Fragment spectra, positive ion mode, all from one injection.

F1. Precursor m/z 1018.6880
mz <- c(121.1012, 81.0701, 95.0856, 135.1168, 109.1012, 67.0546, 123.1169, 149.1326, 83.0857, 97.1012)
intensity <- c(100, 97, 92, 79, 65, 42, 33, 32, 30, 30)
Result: Low-mass fragments fit 149.1326 C11H17+, 123.1169 C9H15+, 109.1012 C8H13+, 97.1012 C7H13+, 95.0856 C7H11+, 83.0857 C6H11+, 81.0701 C6H9+, 67.0546 C5H7+. No formula scored well. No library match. Elutes at 4.8 min.

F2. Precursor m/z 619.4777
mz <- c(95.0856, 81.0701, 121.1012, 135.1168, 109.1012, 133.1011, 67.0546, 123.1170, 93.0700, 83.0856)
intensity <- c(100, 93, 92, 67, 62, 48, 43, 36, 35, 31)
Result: Formula candidates: C34H67O9+ (score 0.84, explains 96%). The first would be C34H66O9 as [M+H]+. Under C34H67O9+: fragments: 123.1170 C9H15+, 109.1012 C8H13+, 95.0856 C7H11+, 93.0700 C7H9+, 83.0856 C6H11+, 81.0701 C6H9+, 67.0546 C5H7+. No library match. Elutes at 4.8 min.

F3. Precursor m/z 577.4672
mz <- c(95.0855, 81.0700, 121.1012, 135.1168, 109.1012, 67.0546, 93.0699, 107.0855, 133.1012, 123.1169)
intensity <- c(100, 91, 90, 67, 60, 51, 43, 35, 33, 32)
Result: Ion C32H65O8+, likely [M+H]+ of C32H64O8; structure open. Elutes at 4.8 min.
Assigned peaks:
- 123.1169 C9H15+
- 109.1012 C8H13+
- 107.0855 C8H11+
- 95.0855 C7H11+
- 93.0699 C7H9+
- 81.0700 C6H9+
- 67.0546 C5H7+
Ranked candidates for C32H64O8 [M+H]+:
- OCC1(CO)CCCCCCCCCCCCCCCCCCCCC(CO)(CO)C(CO)(CO)C1(CO)CO 0.21
- cyclodotriacontane-1,1,2,2,3,3,4,4-octol, OC1(O)CCCCCCCCCCCCCCCCCCCCCCCCCCCCC(O)(O)C(O)(O)C1(O)O 0.07
- none of these 0.72

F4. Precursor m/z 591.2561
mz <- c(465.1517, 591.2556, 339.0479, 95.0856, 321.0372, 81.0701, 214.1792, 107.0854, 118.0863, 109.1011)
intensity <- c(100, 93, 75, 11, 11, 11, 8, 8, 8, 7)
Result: Tentative composition C32H40NaO9+. This ion alone may not settle the call. Elutes at 4.8 min.
Assigned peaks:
- 591.2556 C32H40NaO9+ precursor
- 465.1517 C24H26NaO8+
- 339.0479 C16H12NaO7+
- 321.0372 C16H10NaO6+
- 109.1011 C8H13+
- 107.0854 C8H11+
- 95.0856 C7H11+
- 81.0701 C6H9+

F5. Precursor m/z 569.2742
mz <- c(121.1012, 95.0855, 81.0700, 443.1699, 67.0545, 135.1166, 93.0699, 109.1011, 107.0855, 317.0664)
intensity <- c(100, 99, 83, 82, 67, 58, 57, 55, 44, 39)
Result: Tentative composition C32H41O9+. Elutes at 4.8 min.
Assigned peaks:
- 443.1699 C24H27O8+
- 317.0664 C16H13O7+
- 109.1011 C8H13+
- 107.0855 C8H11+
- 95.0855 C7H11+
- 93.0699 C7H9+
- 81.0700 C6H9+
- 67.0545 C5H7+

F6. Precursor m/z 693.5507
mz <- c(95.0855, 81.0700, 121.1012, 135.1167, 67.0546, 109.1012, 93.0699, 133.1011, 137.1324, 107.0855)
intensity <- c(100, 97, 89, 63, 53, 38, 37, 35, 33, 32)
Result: Formula candidates: C38H77O10+ (score 0.65, explains 100%). The first would be C38H76O10 as [M+H]+. Under C38H77O10+: fragment formulas: 137.1324 C10H17+, 109.1012 C8H13+, 107.0855 C8H11+, 95.0855 C7H11+, 93.0699 C7H9+, 81.0700 C6H9+, 67.0546 C5H7+. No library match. Elutes at 4.8 min.

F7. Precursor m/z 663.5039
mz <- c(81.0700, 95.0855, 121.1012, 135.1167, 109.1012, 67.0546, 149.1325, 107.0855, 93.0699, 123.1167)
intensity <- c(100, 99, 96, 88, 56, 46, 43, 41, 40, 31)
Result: Formula candidates: C36H71O10+ (score 0.84, explains 100%). The first would be C36H70O10 as [M+H]+. Under C36H71O10+: fragment formulas: 149.1325 C11H17+, 123.1167 C9H15+, 109.1012 C8H13+, 107.0855 C8H11+, 95.0855 C7H11+, 93.0699 C7H9+, 81.0700 C6H9+, 67.0546 C5H7+. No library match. Elutes at 4.8 min.

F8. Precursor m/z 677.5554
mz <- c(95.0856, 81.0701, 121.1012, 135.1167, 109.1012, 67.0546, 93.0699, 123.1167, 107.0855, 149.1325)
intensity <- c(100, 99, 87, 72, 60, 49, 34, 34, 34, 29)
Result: Formula candidates: C38H77O9+ (score 0.81, explains 100%). The first would be C38H76O9 as [M+H]+. Under C38H77O9+: peaks explained: 149.1325 C11H17+, 123.1167 C9H15+, 109.1012 C8H13+, 107.0855 C8H11+, 95.0856 C7H11+, 93.0699 C7H9+, 81.0701 C6H9+, 67.0546 C5H7+. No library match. Elutes at 4.9 min.

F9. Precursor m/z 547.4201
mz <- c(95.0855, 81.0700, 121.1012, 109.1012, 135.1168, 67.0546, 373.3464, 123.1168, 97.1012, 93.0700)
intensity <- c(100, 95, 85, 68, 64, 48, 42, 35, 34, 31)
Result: Tentative composition C30H59O8+. Elutes at 4.9 min.
Assigned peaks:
- 123.1168 C9H15+
- 109.1012 C8H13+
- 97.1012 C7H13+
- 95.0855 C7H11+
- 93.0700 C7H9+
- 81.0700 C6H9+
- 67.0546 C5H7+

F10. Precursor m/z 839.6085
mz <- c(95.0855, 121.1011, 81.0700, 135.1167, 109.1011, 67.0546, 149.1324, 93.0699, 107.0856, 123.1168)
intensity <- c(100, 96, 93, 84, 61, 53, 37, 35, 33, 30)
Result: Low-mass fragments fit 149.1324 C11H17+, 123.1168 C9H15+, 109.1011 C8H13+, 107.0856 C8H11+, 95.0855 C7H11+, 93.0699 C7H9+, 81.0700 C6H9+, 67.0546 C5H7+. No formula scored well. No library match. Elutes at 4.9 min.

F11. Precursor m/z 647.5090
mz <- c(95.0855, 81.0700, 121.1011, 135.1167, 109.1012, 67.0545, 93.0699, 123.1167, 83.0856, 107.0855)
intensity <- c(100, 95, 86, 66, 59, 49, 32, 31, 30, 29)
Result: Tentative composition C36H71O9+. This ion alone may not settle the call. Elutes at 4.9 min.
Assigned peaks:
- 123.1167 C9H15+
- 109.1012 C8H13+
- 107.0855 C8H11+
- 95.0855 C7H11+
- 93.0699 C7H9+
- 83.0856 C6H11+
- 81.0700 C6H9+
- 67.0545 C5H7+

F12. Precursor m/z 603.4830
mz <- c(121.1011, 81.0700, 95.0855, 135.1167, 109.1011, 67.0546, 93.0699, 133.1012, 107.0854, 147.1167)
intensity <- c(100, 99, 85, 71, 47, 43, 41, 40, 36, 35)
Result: Formula candidates: C34H67O8+ (score 0.89, explains 100%). The first would be C34H66O8 as [M+H]+. Under C34H67O8+: main product ions: 147.1167 C11H15+, 109.1011 C8H13+, 107.0854 C8H11+, 95.0855 C7H11+, 93.0699 C7H9+, 81.0700 C6H9+, 67.0546 C5H7+. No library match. Elutes at 4.9 min.

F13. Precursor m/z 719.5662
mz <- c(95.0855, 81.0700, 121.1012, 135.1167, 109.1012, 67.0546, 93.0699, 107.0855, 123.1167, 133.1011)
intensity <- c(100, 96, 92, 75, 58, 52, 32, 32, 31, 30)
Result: Formula candidates: C40H79O10+ (score 0.85, explains 100%). The first would be C40H78O10 as [M+H]+. Under C40H79O10+: fragments: 123.1167 C9H15+, 109.1012 C8H13+, 107.0855 C8H11+, 95.0855 C7H11+, 93.0699 C7H9+, 81.0700 C6H9+, 67.0546 C5H7+. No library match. Elutes at 4.9 min.

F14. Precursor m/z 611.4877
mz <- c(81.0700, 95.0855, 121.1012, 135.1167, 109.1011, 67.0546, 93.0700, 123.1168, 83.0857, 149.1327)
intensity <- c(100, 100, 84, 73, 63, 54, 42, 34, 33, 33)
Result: Tentative composition C36H67O7+. Elutes at 4.9 min.
Assigned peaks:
- 149.1327 C11H17+
- 123.1168 C9H15+
- 109.1011 C8H13+
- 95.0855 C7H11+
- 93.0700 C7H9+
- 83.0857 C6H11+
- 81.0700 C6H9+
- 67.0546 C5H7+
Ranked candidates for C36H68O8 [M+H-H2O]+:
- CCCCCC=CCC(O)C(O)CCCCCCCC(=O)OC(CCCCCCCC(=O)O)C(O)CCCCCCCCO (in silico) 0.07
- CCCCCC=CCC(O)C(O)CCCCCCCC(=O)OC(CCCCCCCC(=O)O)C(O)CC(O)CCCCCC (in silico) 0.06
- none of these 0.87

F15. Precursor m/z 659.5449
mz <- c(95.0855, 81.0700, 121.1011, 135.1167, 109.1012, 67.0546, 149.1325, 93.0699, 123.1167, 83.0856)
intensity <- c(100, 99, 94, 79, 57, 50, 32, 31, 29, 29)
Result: Formula candidates: C38H75O8+ (score 0.85, explains 100%). The first would be C38H74O8 as [M+H]+. Under C38H75O8+: main product ions: 149.1325 C11H17+, 123.1167 C9H15+, 109.1012 C8H13+, 95.0855 C7H11+, 93.0699 C7H9+, 83.0856 C6H11+, 81.0700 C6H9+, 67.0546 C5H7+. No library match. Elutes at 4.9 min.

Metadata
Source given for the study: environmental samples
MS platform: Q Exactive
Study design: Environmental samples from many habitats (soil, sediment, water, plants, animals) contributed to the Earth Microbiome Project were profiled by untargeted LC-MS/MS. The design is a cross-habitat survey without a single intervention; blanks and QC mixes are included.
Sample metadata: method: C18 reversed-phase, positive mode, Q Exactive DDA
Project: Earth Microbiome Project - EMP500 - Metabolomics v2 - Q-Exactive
